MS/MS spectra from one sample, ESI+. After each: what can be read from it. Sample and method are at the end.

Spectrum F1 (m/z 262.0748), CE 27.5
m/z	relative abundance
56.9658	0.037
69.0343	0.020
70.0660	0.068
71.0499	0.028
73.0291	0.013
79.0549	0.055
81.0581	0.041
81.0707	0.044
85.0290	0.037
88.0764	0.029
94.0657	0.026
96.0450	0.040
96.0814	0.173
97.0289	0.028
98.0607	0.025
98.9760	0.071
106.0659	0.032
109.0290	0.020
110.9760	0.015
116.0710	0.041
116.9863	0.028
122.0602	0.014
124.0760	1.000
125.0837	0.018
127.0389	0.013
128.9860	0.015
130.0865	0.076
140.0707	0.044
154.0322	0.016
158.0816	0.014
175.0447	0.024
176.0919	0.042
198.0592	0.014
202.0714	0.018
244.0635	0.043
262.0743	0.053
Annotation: Ranked ion formulas (unconfirmed): C10H16NO5S+ 0.83. If right, neutral C10H15NO5S, [M+H]+. Assuming C10H16NO5S+: assigned ions: 244.0635 C10H14NO4S+, 176.0919 C7H14NO4+, 140.0707 C7H10NO2+, 130.0865 C6H12NO2+, 124.0760 C7H10NO+, 116.0710 C5H10NO2+, 96.0814 C6H10N+, 96.0450 C5H6NO+, 81.0707 C6H9+, 79.0549 C6H7+, 70.0660 C4H8N+. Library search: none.

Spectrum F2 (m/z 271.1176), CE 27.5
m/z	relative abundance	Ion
55.0187	0.068	C3H3O+
81.0704	0.067	C6H9+
91.0548	0.217	C7H7+
95.0493	0.065	C6H7O+
105.0704	0.080	C8H9+
107.0496	0.271	C7H7O+
119.0494	0.137	C8H7O+
121.0651	0.406	C8H9O+
129.0703	0.076	C10H9+
137.0600	0.199	C8H9O2+
141.0699	0.099	C11H9+
149.0596	0.054	C9H9O2+
152.0623	0.071
153.0699	0.313	C12H9+
155.0856	0.171	C12H11+
161.0599	1.000	C10H9O2+
161.0962	0.259	C11H13O+
163.0755	0.137	C10H11O2+
165.0701	0.786
168.0568	0.105	C12H8O+•
169.0647	0.062	C12H9O+
179.0704	0.234	C10H11O3+
181.0646	0.168	C13H9O+
182.0725	0.081
183.0806	0.450
189.0912	0.598	C12H13O2+
193.0628	0.130
196.0521	0.101
197.0599	0.072
207.1017	0.713	C12H15O3+
210.0672	0.055
211.0756	0.460
212.0824	0.054
221.0596	0.163
228.0782	0.069
239.0704	0.098
Annotation: Ion formula probably C13H19O6+.

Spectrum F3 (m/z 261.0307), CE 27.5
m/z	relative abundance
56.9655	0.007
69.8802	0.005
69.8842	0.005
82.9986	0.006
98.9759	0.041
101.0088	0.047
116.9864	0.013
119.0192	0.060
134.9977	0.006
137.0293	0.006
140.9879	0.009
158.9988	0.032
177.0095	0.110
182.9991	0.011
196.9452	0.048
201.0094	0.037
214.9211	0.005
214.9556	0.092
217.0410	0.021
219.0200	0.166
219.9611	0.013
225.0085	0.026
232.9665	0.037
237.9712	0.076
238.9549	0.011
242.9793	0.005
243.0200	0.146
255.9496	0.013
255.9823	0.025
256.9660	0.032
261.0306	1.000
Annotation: Neutral losses: H2O to 243.0200, C2H2O to 219.0200, CO2 to 217.0410, C2H4O2 to 201.0094. Formula: undetermined. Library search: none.

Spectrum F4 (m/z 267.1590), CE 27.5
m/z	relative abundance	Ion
53.0393	0.037
55.0551	0.069	C4H7+
57.0344	0.214	C3H5O+
67.0551	0.101	C5H7+
69.0705	0.026
79.0550	0.109	C6H7+
81.0342	1.000	C5H5O+
81.0706	0.147	C6H9+
83.0496	0.056	C5H7O+
83.0862	0.164	C6H11+
91.0548	0.184	C7H7+
93.0705	0.082	C7H9+
95.0497	0.229	C6H7O+
95.0862	0.063	C7H11+
97.0288	0.025
105.0704	0.138	C8H9+
107.0496	0.049	C7H7O+
107.0857	0.050	C8H11+
109.0650	0.033
111.0809	0.084	C7H11O+
119.0859	0.118	C9H11+
121.0649	0.031
121.1015	0.054	C9H13+
129.0701	0.089	C10H9+
131.0858	0.071	C10H11+
133.0649	0.025
133.1009	0.042	C10H13+
142.0779	0.026
147.0802	0.025
147.1171	0.081	C11H15+
149.0963	0.048	C10H13O+
157.1012	0.096	C12H13+
175.1119	0.098	C12H15O+
193.1225	0.216	C12H17O2+
211.1330	0.031
267.1592	0.690	C15H23O4+ (precursor)
Annotation: Likely formula C15H22O4 ([M+H]+, ion C15H23O4+).
Chance of each structure for C15H22O4 [M+H]+: O=C(CCCCCCCc1ccco1)OCC1CO1 (in silico), p=0.14; not listed, p=0.86

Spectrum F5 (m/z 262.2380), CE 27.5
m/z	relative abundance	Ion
57.0708	0.047	C4H9+ from *CCCC
70.0660	0.116	C4H8N+
71.0864	0.035	C5H11+ from *CCCCC
84.0815	0.008	C5H10N+
86.0975	0.005
88.0764	0.126	C4H10NO+
106.0867	0.021	C4H12NO2+
114.0919	0.048	C6H12NO+
118.0865	0.016	C5H12NO2+
130.0870	0.007
132.1022	0.200	C6H14NO2+
139.0390	0.006
150.1127	0.167	C6H16NO3+
176.1442	0.006
186.1856	0.012	C11H24NO+
190.0948	0.005
200.2013	0.013	C12H26NO+
218.2118	0.059	C12H28NO2+
221.0346	0.005
262.2380	1.000	C14H32NO3+ (precursor)
Annotation: [M]+ of C14H32NO3, probably tris(2-hydroxyethyl)-octylazanium, CCCCCCCC[N+](CCO)(CCO)CCO.
Chance of each structure for C14H32NO3 [M]+: tris(2-hydroxyethyl)-octylazanium, CCCCCCCC[N+](CCO)(CCO)CCO, p=0.73; not listed, p=0.27

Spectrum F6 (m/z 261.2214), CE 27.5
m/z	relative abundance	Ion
55.0552	0.105	C4H7+
67.0551	0.091	C5H7+
69.0708	0.075	C5H9+
79.0550	0.091	C6H7+
81.0706	0.118	C6H9+
83.0863	0.228	C6H11+
91.0549	0.083	C7H7+
93.0705	0.263	C7H9+
95.0861	0.187	C7H11+
105.0704	0.113	C8H9+
107.0860	0.646	C8H11+
109.1017	0.434	C8H13+
117.0702	0.036
119.0859	0.250	C9H11+
121.1015	0.637	C9H13+
123.1173	0.101	C9H15+
131.0854	0.080	C10H11+
133.1012	0.155	C10H13+
135.1170	0.521	C10H15+
137.1324	0.025
145.1013	0.137	C11H13+
147.1171	0.149	C11H15+
149.1325	0.062	C11H17+
159.1170	0.175	C12H15+
161.1330	0.078	C12H17+
165.1275	0.025
173.1328	0.277	C13H17+
175.1476	0.046	C13H19+
185.1323	0.028
187.1482	0.186	C14H19+
189.1638	0.062	C14H21+
191.1432	0.034
201.1647	0.031
213.1627	0.023
243.2110	1.000	C18H27+
261.2214	0.866	C18H29O+ (precursor)
Annotation: Tentatively the lipid FA 18:3 (C18H30O2, [M+H-H2O]+).

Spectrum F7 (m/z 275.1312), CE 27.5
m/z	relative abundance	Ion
53.0395	0.015
55.0551	0.149	C4H7+
57.0344	0.015
57.0706	0.041	C4H9+
67.0551	0.120	C5H7+
69.0342	0.020
69.0707	0.147	C5H9+
71.0499	0.026
79.0549	0.110	C6H7+
81.0706	0.193	C6H9+
83.0862	0.126	C6H11+
85.0290	0.021
85.0656	0.018
91.0547	0.082	C7H7+
93.0705	0.387	C7H9+
95.0499	0.021
95.0861	0.564	C7H11+
97.0288	0.014
97.1018	0.082	C7H13+
98.9759	0.027
101.0089	0.020
105.0704	0.110	C8H9+
107.0860	0.592	C8H11+
109.0652	0.014
109.1015	0.130	C8H13+
113.0599	0.035
119.0857	0.042	C9H11+
121.1015	1.000	C9H13+
123.1173	0.018
133.1012	0.020
135.1169	0.365	C10H15+
149.1327	0.083	C11H17+
155.0191	0.016
177.1639	0.589	C13H21+
203.0395	0.021
275.1315	0.288	C13H23O4S+ (precursor)
Annotation: Ion formula probably C13H23O4S+.

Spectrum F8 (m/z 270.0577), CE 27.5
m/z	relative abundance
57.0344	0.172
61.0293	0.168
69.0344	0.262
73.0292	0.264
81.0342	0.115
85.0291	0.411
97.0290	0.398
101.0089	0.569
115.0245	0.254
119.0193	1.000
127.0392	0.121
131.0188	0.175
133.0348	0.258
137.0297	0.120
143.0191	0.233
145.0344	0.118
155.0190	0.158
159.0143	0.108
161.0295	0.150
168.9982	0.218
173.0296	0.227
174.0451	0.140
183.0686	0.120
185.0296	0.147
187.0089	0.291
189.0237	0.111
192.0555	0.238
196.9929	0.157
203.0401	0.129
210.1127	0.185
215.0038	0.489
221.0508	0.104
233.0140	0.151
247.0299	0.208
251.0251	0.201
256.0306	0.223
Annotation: Fragments with one fitting formula: 127.0392 C6H7O3+, 97.0290 C5H5O2+, 85.0291 C4H5O2+, 81.0342 C5H5O+, 73.0292 C3H5O2+. Formula: undetermined. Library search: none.

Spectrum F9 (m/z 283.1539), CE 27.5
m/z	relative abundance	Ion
55.0187	0.268	C3H3O+
55.0551	0.516	C4H7+
57.0344	0.460	C3H5O+
59.0499	0.091	C3H7O+
67.0550	0.303	C5H7+
69.0705	0.120	C5H9+
71.0498	0.077	C4H7O+
79.0549	0.462	C6H7+
81.0342	0.218	C5H5O+
81.0706	0.478	C6H9+
83.0135	0.232	C4H3O2+
83.0499	0.269	C5H7O+
83.0863	0.300	C6H11+
85.0288	0.085	C4H5O2+
91.0548	0.295	C7H7+
93.0704	0.577	C7H9+
95.0500	0.145	C6H7O+
95.0861	0.209	C7H11+
97.0652	0.112	C6H9O+
105.0703	0.219	C8H9+
107.0497	0.144	C7H7O+
107.0859	0.276	C8H11+
109.0654	0.153	C7H9O+
117.0702	0.161	C9H9+
119.0857	0.182	C9H11+
121.0649	0.076	C8H9O+
121.1015	0.177	C9H13+
123.0807	0.203	C8H11O+
135.1170	0.265	C10H15+
145.1013	0.356	C11H13+
163.1118	0.656	C11H15O+
173.0959	0.098	C12H13O+
181.1229	0.112	C11H17O2+
209.1172	0.253	C12H17O3+
227.1280	0.134	C12H19O4+
283.1540	1.000	C15H23O5+ (precursor)
Annotation: Likely formula C15H22O5 ([M+H]+, ion C15H23O5+).

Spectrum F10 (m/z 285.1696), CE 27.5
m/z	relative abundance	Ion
55.0551	0.268	C4H7+
57.0344	0.546	C3H5O+
67.0551	0.384	C5H7+
69.0707	0.125	C5H9+
71.0500	0.106	C4H7O+
79.0549	0.335	C6H7+
81.0342	0.776	C5H5O+
81.0706	0.435	C6H9+
83.0498	0.195	C5H7O+
83.0862	0.333	C6H11+
85.0291	0.820	C4H5O2+
91.0548	0.451	C7H7+
93.0705	0.253	C7H9+
95.0497	0.390	C6H7O+
95.0860	0.211	C7H11+
97.0652	0.075	C6H9O+
105.0703	0.359	C8H9+
107.0496	0.082	C7H7O+
107.0857	0.129	C8H11+
109.0655	0.067	C7H9O+
111.0445	0.058	C6H7O2+
111.0809	0.179	C7H11O+
113.0601	0.065	C6H9O2+
119.0859	0.307	C9H11+
121.1015	0.185	C9H13+
129.0701	0.136	C10H9+
131.0856	0.169	C10H11+
133.1015	0.176	C10H13+
147.1168	0.264	C11H15+
149.0963	0.082	C10H13O+
157.1013	0.226	C12H13+
165.1276	0.057	C11H17O+
175.1120	0.271	C12H15O+
193.1225	0.959	C12H17O2+
211.1329	0.770	C12H19O3+
285.1696	1.000	C15H25O5+ (precursor)
Annotation: Likely formula C15H24O5 ([M+H]+, ion C15H25O5+).
Chance of each structure for C15H24O5 [M+H]+: O=C(CCCCCCCc1ccco1)OCC(O)CO (in silico), p=0.11; CCC=CCC1C(=O)CCC1CC(=O)OCC(O)CO, p=0.10; not listed, p=0.79

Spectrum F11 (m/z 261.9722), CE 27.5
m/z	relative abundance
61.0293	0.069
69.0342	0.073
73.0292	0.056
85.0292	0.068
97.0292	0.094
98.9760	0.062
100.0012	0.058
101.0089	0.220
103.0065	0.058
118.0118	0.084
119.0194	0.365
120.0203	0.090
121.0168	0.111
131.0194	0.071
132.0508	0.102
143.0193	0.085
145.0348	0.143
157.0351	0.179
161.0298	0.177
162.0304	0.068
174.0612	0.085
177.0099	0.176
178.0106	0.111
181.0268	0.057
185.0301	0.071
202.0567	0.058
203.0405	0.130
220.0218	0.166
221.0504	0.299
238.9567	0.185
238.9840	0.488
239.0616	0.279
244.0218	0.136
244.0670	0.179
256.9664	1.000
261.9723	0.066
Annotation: Formula: undetermined. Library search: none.

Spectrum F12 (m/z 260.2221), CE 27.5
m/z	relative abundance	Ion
55.0553	0.006
56.0504	0.084	C3H6N+
57.0708	0.093	C4H9+
71.0864	0.021
74.0609	0.191	C3H8NO+
85.1019	0.016
88.0764	0.539	C4H10NO+
102.0554	0.039	C4H8NO2+
116.0711	0.012
120.0658	0.057	C4H10NO3+
214.2168	0.269	C13H28NO+
242.2125	0.027	C14H28NO2+
260.2222	1.000	C14H30NO3+ (precursor)
Annotation: Likely formula C14H29NO3 ([M+H]+, ion C14H30NO3+).
Chance of each structure for C14H29NO3 [M+H]+: CCCCCCCCCCN(CCO)CC(=O)O (in silico), p=0.07; CCCCCCCCCCNC(C(=O)O)C(C)O, p=0.04; not listed, p=0.89

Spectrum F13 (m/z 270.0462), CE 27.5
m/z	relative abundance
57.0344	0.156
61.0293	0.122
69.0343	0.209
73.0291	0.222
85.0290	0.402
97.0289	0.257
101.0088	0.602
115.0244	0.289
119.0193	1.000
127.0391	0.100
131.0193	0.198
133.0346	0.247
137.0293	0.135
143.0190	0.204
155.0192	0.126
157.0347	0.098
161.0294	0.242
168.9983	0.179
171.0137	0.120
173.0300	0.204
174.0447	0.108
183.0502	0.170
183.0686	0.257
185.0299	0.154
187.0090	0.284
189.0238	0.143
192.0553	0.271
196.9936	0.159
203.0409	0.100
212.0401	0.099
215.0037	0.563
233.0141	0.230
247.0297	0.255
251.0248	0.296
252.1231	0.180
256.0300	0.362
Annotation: Formula: undetermined. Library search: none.

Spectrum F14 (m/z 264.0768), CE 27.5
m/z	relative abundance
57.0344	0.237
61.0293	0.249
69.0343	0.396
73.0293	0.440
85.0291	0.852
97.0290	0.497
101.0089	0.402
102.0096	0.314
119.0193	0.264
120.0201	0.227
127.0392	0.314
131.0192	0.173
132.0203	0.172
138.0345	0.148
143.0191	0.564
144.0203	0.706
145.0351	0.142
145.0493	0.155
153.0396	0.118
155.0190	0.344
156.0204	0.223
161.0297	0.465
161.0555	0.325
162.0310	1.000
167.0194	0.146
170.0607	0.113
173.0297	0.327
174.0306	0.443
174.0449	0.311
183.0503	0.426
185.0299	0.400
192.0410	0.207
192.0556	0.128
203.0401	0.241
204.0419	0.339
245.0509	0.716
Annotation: Fragments with one fitting formula: 127.0392 C6H7O3+, 97.0290 C5H5O2+, 85.0291 C4H5O2+. Formula: undetermined. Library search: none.

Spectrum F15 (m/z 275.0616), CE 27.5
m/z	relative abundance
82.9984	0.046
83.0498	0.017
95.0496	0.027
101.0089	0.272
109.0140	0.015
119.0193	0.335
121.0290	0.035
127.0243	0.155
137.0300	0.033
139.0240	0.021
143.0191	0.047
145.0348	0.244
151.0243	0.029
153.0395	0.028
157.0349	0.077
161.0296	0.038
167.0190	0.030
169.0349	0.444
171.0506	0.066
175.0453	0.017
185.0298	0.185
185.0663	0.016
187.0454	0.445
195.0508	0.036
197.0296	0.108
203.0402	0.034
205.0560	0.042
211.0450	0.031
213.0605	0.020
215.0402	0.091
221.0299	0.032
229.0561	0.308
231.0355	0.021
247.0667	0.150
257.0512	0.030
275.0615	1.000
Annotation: Neutral losses: CO to 247.0667, CH2O2 to 229.0561, C2H4O2 to 215.0402, C5H8O4 to 143.0191. Formula: undetermined. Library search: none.

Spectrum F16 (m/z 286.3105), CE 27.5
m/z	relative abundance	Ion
57.0708	0.058	C4H9+
58.0660	0.012	C3H8N+
62.0608	0.008	C2H8NO+
70.0658	0.008	C4H8N+
71.0863	0.028	C5H11+
72.0816	0.178	C4H10N+
85.1017	0.011	C6H13+
88.0762	0.012	C4H10NO+
90.0920	0.135	C4H12NO+
174.1851	0.006
212.2374	0.006
230.2479	0.025	C14H32NO+
242.2843	0.006
286.3104	1.000	C18H40NO+ (precursor)
Annotation: Likely formula C18H40NO ([M]+, ion C18H40NO+).
Chance of each structure for C18H40NO [M]+: 2-hydroxyethyl-dimethyl-tetradecylazanium, CCCCCCCCCCCCCC[N+](C)(C)CCO, p=0.48; not listed, p=0.52

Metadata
Study organism: Camellia sinensis
Instrument: Q Exactive
Project: Reference metabolome of Camellia sinensis, several tissues, redundant spectra removed
